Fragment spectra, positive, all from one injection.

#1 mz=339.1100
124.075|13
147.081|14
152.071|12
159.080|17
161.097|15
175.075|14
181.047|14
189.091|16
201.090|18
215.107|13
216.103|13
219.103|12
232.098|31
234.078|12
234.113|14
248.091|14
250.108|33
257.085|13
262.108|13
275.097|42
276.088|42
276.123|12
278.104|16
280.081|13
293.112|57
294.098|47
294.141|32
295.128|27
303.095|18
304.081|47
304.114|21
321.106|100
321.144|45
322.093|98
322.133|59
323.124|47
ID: Unknown. It comes off at 113 s.

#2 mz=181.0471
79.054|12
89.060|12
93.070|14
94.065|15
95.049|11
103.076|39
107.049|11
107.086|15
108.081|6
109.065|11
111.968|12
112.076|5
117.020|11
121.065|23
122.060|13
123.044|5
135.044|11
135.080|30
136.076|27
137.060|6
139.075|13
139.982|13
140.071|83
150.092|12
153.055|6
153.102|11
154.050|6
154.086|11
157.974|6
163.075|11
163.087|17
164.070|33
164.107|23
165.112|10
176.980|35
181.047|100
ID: By mass alone: 89.060 C4H9O2+, 79.054 C6H7+. It comes off at 114 s.

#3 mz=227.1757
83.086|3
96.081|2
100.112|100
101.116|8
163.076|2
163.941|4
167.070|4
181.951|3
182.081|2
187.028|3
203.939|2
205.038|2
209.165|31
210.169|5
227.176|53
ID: Likely formula C12H22N2O2 ([M+H]+, ion C12H23N2O2+). A better scan would help confirm this. Confidence 0.81. It comes off at 114 s.
Ranked candidates for C12H22N2O2 [M+H]+: 1,8-diazacyclotetradecane-2,7-dione, O=C1CCCCC(=O)NCCCCCCN1 (39%) | something else (61%)
Annotated peaks: 100.112 C6H14N+ | 209.165 C12H21N2O+ | 227.176 C12H23N2O2+ precursor

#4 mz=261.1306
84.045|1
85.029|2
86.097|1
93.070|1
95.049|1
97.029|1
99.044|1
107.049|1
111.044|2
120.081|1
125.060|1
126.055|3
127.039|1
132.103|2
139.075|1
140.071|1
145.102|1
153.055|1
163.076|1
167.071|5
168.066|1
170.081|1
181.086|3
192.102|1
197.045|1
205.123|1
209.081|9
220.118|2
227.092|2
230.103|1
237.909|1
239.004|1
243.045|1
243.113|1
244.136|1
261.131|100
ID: By mass alone: 145.102 C11H13+, 126.055 C6H8NO2+, 120.081 C8H10N+, 107.049 C7H7O+, 95.049 C6H7O+, 93.070 C7H9+, 86.097 C5H12N+, 84.045 C4H6NO+. It comes off at 114 s.

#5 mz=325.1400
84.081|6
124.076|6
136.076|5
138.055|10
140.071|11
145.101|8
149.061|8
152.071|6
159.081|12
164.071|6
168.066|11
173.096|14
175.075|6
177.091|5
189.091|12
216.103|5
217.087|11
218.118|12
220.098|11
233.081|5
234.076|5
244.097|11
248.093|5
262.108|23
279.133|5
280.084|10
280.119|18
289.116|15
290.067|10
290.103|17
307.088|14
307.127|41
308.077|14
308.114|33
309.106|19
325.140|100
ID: Likely formula C15H20N2O6 ([M+H]+, ion C15H21N2O6+). Confidence 0.78. It comes off at 116 s.
Annotated peaks: 84.081 C5H10N+ | 124.076 C7H10NO+ | 136.076 C8H10NO+ | 138.055 C7H8NO2+ | 140.071 C7H10NO2+ | 145.101 C11H13+ | 149.061 C9H9O2+ | 152.071 C8H10NO2+ | 159.081 C11H11O+ | 164.071 C9H10NO2+ | 168.066 C8H10NO3+ | 173.096 C12H13O+ | 175.075 C11H11O2+ | 177.091 C11H13O2+ | 189.091 C12H13O2+ | 216.103 C13H14NO2+ | 217.087 C13H13O3+ | 218.118 C13H16NO2+ | 220.098 C12H14NO3+ | 233.081 C13H13O4+ | 234.076 C12H12NO4+ | 244.097 C14H14NO3+ | 248.093 C13H14NO4+ | 262.108 C14H16NO4+ | 279.133 C14H19N2O4+ | 280.119 C14H18NO5+ | 290.103 C15H16NO5+ | 308.114 C15H18NO6+ | 325.140 C15H21N2O6+ precursor

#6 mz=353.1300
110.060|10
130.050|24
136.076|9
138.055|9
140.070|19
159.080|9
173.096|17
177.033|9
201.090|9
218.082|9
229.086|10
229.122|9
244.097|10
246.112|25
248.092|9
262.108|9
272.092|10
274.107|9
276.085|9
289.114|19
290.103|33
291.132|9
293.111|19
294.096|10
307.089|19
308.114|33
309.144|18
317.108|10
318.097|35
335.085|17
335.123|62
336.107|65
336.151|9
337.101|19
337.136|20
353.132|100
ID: Losses from the precursor: 2 H2O to 317.108, C2H6O to 307.089, CH2O2 + H2O to 289.114. By mass alone: 130.050 C5H8NO3+. Candidate ion formulas, none certain: C14H22N2NaO7+ (score 0.43, explains 59%); C20H21N2O2S+ (score 0.29, explains 54%). It comes off at 116 s.

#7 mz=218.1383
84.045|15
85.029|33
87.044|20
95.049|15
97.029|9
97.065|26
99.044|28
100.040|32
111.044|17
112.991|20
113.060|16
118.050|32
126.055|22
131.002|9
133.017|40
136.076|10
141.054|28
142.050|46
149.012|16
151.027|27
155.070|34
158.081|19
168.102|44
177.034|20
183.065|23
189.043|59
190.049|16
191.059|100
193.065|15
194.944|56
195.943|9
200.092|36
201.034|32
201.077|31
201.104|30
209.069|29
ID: Ion formula probably C10H20NO4+. This spectrum alone may not be enough to confirm it. Much of the strong signal is not assigned to this ion. It comes off at 116 s.

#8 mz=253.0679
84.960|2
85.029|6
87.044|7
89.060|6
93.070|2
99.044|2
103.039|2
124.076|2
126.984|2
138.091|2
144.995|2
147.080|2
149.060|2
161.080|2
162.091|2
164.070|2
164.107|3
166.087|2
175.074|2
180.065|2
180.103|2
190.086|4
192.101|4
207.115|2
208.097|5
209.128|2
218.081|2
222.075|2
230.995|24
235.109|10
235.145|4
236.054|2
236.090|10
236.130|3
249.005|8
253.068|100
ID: By mass alone: 103.039 C4H7O3+, 93.070 C7H9+, 89.060 C4H9O2+, 87.044 C4H7O2+, 85.029 C4H5O2+. It comes off at 117 s.

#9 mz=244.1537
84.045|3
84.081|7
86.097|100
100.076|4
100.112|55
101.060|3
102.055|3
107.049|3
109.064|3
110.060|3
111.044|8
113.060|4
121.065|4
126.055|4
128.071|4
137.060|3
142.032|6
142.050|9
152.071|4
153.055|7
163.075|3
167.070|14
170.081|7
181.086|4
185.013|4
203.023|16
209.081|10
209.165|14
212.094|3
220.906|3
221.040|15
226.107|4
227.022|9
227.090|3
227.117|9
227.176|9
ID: By mass alone: 142.050 C6H8NO3+, 100.112 C6H14N+, 86.097 C5H12N+, 84.081 C5H10N+. Candidate ion formulas, none certain: C12H22NO4+ (score 0.16, explains 55%). It comes off at 117 s.

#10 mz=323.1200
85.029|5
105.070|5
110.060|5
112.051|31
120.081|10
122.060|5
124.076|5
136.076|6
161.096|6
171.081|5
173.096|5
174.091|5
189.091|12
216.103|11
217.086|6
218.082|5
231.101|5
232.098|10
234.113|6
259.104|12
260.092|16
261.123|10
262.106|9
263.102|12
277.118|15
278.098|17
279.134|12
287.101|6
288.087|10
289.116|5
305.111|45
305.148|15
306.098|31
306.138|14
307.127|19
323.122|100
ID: Losses from the precursor: CH3NO to 278.098, CH2O2 + H2O to 259.104. By mass alone: 136.076 C8H10NO+, 120.081 C8H10N+, 105.070 C8H9+, 85.029 C4H5O2+. It comes off at 118 s.

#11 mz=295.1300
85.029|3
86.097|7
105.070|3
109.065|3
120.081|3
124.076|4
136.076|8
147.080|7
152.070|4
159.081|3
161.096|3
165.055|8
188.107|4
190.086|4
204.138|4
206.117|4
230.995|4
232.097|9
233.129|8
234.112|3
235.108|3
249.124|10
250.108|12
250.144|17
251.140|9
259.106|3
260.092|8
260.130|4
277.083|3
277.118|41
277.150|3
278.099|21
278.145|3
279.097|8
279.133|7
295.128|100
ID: Likely calcium adduct ion: CaC11H24N2O3Na+. Confidence 0.54. It comes off at 118 s.

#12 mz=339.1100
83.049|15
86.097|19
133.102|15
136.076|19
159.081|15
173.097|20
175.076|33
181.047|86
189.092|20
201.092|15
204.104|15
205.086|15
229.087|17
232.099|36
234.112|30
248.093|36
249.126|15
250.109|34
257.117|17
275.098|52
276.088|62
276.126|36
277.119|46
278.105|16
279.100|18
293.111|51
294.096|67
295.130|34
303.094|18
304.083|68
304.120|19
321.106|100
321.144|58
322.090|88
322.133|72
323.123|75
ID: By mass alone: 136.076 C8H10NO+, 133.102 C10H13+, 86.097 C5H12N+, 83.049 C5H7O+. It comes off at 118 s.

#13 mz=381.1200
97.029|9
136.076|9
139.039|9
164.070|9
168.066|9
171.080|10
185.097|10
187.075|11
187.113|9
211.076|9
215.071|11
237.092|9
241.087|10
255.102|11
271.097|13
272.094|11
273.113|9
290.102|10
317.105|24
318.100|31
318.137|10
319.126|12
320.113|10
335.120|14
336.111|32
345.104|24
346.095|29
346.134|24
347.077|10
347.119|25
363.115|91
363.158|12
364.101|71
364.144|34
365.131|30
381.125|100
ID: Losses from the precursor: CH2O2 + H2O to 317.105. It comes off at 118 s.

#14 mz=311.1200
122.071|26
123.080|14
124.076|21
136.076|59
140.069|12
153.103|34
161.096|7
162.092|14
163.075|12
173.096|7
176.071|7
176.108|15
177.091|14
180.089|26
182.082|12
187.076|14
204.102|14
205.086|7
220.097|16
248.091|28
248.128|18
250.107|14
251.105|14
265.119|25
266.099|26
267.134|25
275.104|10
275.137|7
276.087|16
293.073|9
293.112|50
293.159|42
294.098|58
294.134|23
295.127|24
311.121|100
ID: Losses from the precursor: CH3NO to 266.099. By mass alone: 153.103 C8H13N2O+. It comes off at 119 s.

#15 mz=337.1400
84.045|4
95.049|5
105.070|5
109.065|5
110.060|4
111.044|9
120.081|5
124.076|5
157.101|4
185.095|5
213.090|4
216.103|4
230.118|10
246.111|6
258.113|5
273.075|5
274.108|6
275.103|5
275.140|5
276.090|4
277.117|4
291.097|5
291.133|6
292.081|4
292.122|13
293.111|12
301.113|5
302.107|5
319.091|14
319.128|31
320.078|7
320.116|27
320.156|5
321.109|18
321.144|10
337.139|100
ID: By mass alone: 157.101 C12H13+, 124.076 C7H10NO+, 120.081 C8H10N+, 105.070 C8H9+, 84.045 C4H6NO+. It comes off at 119 s.

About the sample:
Source given for the study: environmental samples
MS platform: Q Exactive
Study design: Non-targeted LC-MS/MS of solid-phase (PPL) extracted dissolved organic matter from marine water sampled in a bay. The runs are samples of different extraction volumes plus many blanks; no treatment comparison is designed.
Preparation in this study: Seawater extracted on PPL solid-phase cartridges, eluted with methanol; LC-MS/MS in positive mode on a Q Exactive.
Material: seawater dissolved organic matter
Extract: PPL solid-phase extraction
Method: positive mode
Dataset: Marine DOM Hawaii K-Bay Survey
Tags: DOM, K-Bay, Hawaii, Environmental Metabolomics
Repository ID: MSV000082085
